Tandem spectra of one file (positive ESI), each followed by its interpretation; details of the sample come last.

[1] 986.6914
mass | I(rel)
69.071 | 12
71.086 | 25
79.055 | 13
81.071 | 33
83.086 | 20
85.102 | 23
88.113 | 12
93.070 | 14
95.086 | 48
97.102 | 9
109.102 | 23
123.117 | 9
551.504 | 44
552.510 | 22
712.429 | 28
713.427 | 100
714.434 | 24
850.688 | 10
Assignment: Small ions: 123.117 C9H15+, 109.102 C8H13+, 97.102 C7H13+, 95.086 C7H11+, 93.070 C7H9+, 88.113 C5H14N+, 85.102 C6H13+, 83.086 C6H11+, 81.071 C6H9+, 79.055 C6H7+, 71.086 C5H11+, 69.071 C5H9+. RT 15.8 min.

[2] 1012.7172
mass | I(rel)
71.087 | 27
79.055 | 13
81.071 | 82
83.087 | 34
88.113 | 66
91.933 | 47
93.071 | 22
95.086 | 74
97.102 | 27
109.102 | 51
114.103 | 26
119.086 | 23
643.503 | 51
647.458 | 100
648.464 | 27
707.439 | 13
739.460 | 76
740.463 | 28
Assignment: Small ions: 119.086 C9H11+, 109.102 C8H13+, 97.102 C7H13+, 95.086 C7H11+, 93.071 C7H9+, 88.113 C5H14N+, 83.087 C6H11+, 81.071 C6H9+, 79.055 C6H7+, 71.087 C5H11+. RT 15.9 min.

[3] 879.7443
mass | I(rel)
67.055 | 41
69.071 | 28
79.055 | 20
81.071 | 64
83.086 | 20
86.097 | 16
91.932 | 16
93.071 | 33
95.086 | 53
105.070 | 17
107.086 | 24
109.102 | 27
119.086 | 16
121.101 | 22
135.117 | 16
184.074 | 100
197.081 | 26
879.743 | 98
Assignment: Small ions: 135.117 C10H15+, 121.101 C9H13+, 119.086 C9H11+, 109.102 C8H13+, 107.086 C8H11+, 105.070 C8H9+, 95.086 C7H11+, 93.071 C7H9+, 86.097 C5H12N+, 83.086 C6H11+, 81.071 C6H9+, 79.055 C6H7+, 69.071 C5H9+, 67.055 C5H7+. RT 15.9 min.

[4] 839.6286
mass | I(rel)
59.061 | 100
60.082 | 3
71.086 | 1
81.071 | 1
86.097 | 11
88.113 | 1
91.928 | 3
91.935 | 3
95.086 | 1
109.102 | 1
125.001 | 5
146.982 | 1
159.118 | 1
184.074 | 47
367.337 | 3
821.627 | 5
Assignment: Best ion formula, uncertain: C47H88N2O8P+. RT 15.9 min.
Fragment ions: 59.061: C2H7N2+; 86.097: C5H12N+; 125.001: C2H6O4P+; 821.627: C47H86N2O7P+ loss of H2O

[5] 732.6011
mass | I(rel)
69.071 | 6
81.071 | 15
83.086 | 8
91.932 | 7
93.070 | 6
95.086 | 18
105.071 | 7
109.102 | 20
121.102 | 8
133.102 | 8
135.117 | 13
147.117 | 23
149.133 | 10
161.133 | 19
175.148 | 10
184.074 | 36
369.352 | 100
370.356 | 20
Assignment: Small ions: 149.133 C11H17+, 147.117 C11H15+, 135.117 C10H15+, 133.102 C10H13+, 121.102 C9H13+, 109.102 C8H13+, 105.071 C8H9+, 95.086 C7H11+, 93.070 C7H9+, 83.086 C6H11+, 81.071 C6H9+, 69.071 C5H9+. RT 15.9 min.

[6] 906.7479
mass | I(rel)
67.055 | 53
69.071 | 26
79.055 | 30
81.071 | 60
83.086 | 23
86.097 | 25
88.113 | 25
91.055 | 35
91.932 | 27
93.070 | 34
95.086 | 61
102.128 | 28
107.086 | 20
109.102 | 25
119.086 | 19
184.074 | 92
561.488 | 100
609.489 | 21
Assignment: Small ions: 119.086 C9H11+, 109.102 C8H13+, 107.086 C8H11+, 102.128 C6H16N+, 95.086 C7H11+, 93.070 C7H9+, 91.055 C7H7+, 88.113 C5H14N+, 86.097 C5H12N+, 83.086 C6H11+, 81.071 C6H9+, 79.055 C6H7+, 69.071 C5H9+, 67.055 C5H7+. Commonly read as 91.055 (benzyl or tropylium), though other structures fit. RT 15.8 min.

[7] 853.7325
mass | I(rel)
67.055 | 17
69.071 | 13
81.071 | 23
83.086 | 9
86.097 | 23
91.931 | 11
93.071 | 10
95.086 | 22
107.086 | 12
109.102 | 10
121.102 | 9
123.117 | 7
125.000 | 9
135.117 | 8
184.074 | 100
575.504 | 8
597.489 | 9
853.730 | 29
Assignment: Small ions: 135.117 C10H15+, 123.117 C9H15+, 121.102 C9H13+, 109.102 C8H13+, 107.086 C8H11+, 95.086 C7H11+, 93.071 C7H9+, 86.097 C5H12N+, 83.086 C6H11+, 81.071 C6H9+, 69.071 C5H9+, 67.055 C5H7+. RT 15.9 min.

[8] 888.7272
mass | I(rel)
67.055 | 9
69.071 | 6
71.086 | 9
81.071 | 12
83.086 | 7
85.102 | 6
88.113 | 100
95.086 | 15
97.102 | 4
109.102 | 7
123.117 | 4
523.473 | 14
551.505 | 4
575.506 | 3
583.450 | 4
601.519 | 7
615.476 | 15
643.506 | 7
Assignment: Small ions: 109.102 C8H13+, 95.086 C7H11+, 88.113 C5H14N+, 85.102 C6H13+, 83.086 C6H11+, 81.071 C6H9+, 71.086 C5H11+, 69.071 C5H9+, 67.055 C5H7+. RT 15.8 min.

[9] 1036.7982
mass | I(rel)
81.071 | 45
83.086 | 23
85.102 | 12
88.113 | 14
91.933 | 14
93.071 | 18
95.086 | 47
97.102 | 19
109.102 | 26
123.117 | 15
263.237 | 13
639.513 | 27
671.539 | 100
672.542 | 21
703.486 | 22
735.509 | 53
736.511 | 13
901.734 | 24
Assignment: Small ions: 123.117 C9H15+, 109.102 C8H13+, 97.102 C7H13+, 95.086 C7H11+, 93.071 C7H9+, 88.113 C5H14N+, 85.102 C6H13+, 83.086 C6H11+, 81.071 C6H9+. RT 15.9 min.

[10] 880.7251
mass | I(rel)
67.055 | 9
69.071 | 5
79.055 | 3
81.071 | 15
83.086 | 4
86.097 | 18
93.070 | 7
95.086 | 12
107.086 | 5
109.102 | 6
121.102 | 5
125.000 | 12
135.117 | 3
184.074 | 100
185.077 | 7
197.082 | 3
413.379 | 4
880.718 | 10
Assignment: Small ions: 121.102 C9H13+, 109.102 C8H13+, 95.086 C7H11+, 93.070 C7H9+, 86.097 C5H12N+, 81.071 C6H9+, 69.071 C5H9+, 67.055 C5H7+. RT 15.7 min.

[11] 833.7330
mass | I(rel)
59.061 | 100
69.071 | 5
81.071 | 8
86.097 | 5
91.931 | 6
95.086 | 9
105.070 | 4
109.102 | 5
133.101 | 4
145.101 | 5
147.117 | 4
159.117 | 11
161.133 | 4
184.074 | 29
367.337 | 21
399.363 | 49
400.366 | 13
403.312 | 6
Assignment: Small ions: 109.102 C8H13+, 95.086 C7H11+, 86.097 C5H12N+, 81.071 C6H9+, 69.071 C5H9+, 59.061 C2H7N2+. RT 15.9 min.

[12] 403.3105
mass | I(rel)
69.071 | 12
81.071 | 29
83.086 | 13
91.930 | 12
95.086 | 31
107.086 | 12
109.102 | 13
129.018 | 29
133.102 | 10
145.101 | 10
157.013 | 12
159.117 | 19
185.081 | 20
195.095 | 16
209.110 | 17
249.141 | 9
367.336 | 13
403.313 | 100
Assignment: Mass differences fit HCl to 367.336. Small ions: 145.101 C11H13+, 133.102 C10H13+, 109.102 C8H13+, 107.086 C8H11+, 95.086 C7H11+, 83.086 C6H11+, 81.071 C6H9+, 69.071 C5H9+. RT 15.9 min.

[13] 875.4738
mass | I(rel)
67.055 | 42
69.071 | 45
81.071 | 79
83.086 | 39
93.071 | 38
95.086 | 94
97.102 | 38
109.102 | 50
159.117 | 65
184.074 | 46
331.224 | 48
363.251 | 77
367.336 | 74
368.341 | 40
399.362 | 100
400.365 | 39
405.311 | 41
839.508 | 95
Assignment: Small ions: 109.102 C8H13+, 97.102 C7H13+, 95.086 C7H11+, 93.071 C7H9+, 83.086 C6H11+, 81.071 C6H9+, 69.071 C5H9+, 67.055 C5H7+. RT 15.7 min.

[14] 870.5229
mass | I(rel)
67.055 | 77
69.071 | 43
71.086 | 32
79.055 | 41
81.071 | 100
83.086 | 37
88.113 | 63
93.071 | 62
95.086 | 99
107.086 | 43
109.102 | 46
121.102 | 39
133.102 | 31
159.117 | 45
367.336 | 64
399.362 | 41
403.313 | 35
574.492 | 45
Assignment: Small ions: 133.102 C10H13+, 121.102 C9H13+, 109.102 C8H13+, 107.086 C8H11+, 95.086 C7H11+, 93.071 C7H9+, 88.113 C5H14N+, 83.086 C6H11+, 81.071 C6H9+, 79.055 C6H7+, 71.086 C5H11+, 69.071 C5H9+, 67.055 C5H7+. RT 15.7 min.

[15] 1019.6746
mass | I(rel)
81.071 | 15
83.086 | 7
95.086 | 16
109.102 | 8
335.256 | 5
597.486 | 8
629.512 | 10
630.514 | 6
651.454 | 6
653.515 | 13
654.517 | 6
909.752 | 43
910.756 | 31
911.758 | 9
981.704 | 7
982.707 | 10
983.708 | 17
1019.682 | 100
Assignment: Mass differences fit HCl to 983.708. Small ions: 109.102 C8H13+, 95.086 C7H11+, 83.086 C6H11+, 81.071 C6H9+. RT 15.8 min.

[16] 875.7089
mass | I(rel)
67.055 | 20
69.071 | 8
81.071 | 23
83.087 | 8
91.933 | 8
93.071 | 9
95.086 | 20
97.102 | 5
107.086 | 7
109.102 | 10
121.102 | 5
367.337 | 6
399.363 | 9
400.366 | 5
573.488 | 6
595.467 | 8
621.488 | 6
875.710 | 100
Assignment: Best ion formula, uncertain: C55H96NaO6+. RT 15.9 min.
Fragment ions: 67.055: C5H7+; 69.071: C5H9+; 81.071: C6H9+; 83.087: C6H11+; 93.071: C7H9+; 95.086: C7H11+; 97.102: C7H13+; 107.086: C8H11+; 109.102: C8H13+; 121.102: C9H13+; 875.710: C55H96NaO6+ precursor

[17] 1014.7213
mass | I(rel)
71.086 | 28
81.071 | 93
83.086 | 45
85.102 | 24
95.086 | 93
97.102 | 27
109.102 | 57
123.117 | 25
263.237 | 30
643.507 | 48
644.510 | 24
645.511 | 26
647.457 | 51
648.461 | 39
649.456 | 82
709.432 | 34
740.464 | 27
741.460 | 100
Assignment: Small ions: 123.117 C9H15+, 109.102 C8H13+, 97.102 C7H13+, 95.086 C7H11+, 85.102 C6H13+, 83.086 C6H11+, 81.071 C6H9+, 71.086 C5H11+. RT 15.8 min.

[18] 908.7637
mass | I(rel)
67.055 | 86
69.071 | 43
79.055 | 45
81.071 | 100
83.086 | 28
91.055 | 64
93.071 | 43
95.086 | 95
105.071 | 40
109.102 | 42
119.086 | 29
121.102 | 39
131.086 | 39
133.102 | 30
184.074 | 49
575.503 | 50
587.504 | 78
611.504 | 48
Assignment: Small ions: 133.102 C10H13+, 121.102 C9H13+, 119.086 C9H11+, 109.102 C8H13+, 105.071 C8H9+, 95.086 C7H11+, 93.071 C7H9+, 91.055 C7H7+, 83.086 C6H11+, 81.071 C6H9+, 79.055 C6H7+, 69.071 C5H9+, 67.055 C5H7+. Commonly read as 91.055 (benzyl or tropylium), though other structures fit. RT 15.9 min.

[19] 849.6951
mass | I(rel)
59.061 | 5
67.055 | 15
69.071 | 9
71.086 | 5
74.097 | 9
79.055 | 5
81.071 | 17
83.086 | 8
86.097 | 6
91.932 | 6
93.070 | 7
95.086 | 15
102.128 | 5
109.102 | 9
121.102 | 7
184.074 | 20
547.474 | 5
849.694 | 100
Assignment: Small ions: 121.102 C9H13+, 109.102 C8H13+, 102.128 C6H16N+, 95.086 C7H11+, 93.070 C7H9+, 86.097 C5H12N+, 83.086 C6H11+, 81.071 C6H9+, 79.055 C6H7+, 74.097 C4H12N+, 71.086 C5H11+, 69.071 C5H9+, 67.055 C5H7+, 59.061 C2H7N2+. RT 15.8 min.

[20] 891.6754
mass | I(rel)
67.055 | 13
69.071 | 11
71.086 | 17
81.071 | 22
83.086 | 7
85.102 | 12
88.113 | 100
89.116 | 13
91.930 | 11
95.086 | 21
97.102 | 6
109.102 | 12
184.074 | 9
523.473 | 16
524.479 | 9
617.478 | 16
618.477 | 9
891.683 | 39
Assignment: Small ions: 109.102 C8H13+, 97.102 C7H13+, 95.086 C7H11+, 88.113 C5H14N+, 85.102 C6H13+, 83.086 C6H11+, 81.071 C6H9+, 71.086 C5H11+, 69.071 C5H9+, 67.055 C5H7+. RT 15.9 min.

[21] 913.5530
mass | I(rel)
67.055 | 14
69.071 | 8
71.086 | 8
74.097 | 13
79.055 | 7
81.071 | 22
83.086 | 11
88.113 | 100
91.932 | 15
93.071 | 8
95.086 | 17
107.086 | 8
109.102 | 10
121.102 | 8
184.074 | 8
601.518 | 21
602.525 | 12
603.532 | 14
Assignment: Small ions: 121.102 C9H13+, 109.102 C8H13+, 107.086 C8H11+, 95.086 C7H11+, 93.071 C7H9+, 88.113 C5H14N+, 83.086 C6H11+, 81.071 C6H9+, 79.055 C6H7+, 74.097 C4H12N+, 71.086 C5H11+, 69.071 C5H9+, 67.055 C5H7+. RT 15.7 min.

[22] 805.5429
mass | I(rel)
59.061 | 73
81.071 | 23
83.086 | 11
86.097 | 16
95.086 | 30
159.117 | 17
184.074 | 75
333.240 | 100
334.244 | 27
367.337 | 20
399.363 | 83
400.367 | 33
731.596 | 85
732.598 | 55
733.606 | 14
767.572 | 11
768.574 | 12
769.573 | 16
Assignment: Mass differences fit HCl to 769.573. Small ions: 159.117 C12H15+, 95.086 C7H11+, 86.097 C5H12N+, 83.086 C6H11+, 81.071 C6H9+, 59.061 C2H7N2+. RT 15.7 min.

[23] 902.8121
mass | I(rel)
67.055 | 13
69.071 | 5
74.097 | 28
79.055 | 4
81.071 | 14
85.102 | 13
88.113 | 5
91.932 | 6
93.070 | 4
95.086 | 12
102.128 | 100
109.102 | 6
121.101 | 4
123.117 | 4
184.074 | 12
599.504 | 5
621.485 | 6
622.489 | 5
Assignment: Best ion formula, uncertain: C57H108NO6+. RT 15.8 min.
Fragment ions: 67.055: C5H7+; 69.071: C5H9+; 79.055: C6H7+; 81.071: C6H9+; 85.102: C6H13+; 93.070: C7H9+; 95.086: C7H11+; 109.102: C8H13+; 121.101: C9H13+; 123.117: C9H15+

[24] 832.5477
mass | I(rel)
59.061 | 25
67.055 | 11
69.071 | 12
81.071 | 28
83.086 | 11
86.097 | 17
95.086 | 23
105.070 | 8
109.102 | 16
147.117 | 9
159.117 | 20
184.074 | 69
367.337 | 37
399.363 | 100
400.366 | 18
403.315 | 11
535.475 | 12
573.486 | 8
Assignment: Small ions: 147.117 C11H15+, 109.102 C8H13+, 105.070 C8H9+, 95.086 C7H11+, 86.097 C5H12N+, 83.086 C6H11+, 81.071 C6H9+, 69.071 C5H9+, 67.055 C5H7+, 59.061 C2H7N2+. RT 15.9 min.

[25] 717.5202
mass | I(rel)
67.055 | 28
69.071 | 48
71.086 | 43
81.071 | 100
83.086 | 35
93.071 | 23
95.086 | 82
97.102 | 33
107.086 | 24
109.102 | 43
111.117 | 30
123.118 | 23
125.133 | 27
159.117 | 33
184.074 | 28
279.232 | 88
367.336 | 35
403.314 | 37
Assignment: Small ions: 125.133 C9H17+, 123.118 C9H15+, 111.117 C8H15+, 109.102 C8H13+, 107.086 C8H11+, 97.102 C7H13+, 95.086 C7H11+, 93.071 C7H9+, 83.086 C6H11+, 81.071 C6H9+, 71.086 C5H11+, 69.071 C5H9+, 67.055 C5H7+. Candidate ion formulas, none certain: C43H74O6P+ (100% of fragment height). RT 15.9 min.

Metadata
Species: Homo sapiens
Acquired on: Q-Exactive
Preparation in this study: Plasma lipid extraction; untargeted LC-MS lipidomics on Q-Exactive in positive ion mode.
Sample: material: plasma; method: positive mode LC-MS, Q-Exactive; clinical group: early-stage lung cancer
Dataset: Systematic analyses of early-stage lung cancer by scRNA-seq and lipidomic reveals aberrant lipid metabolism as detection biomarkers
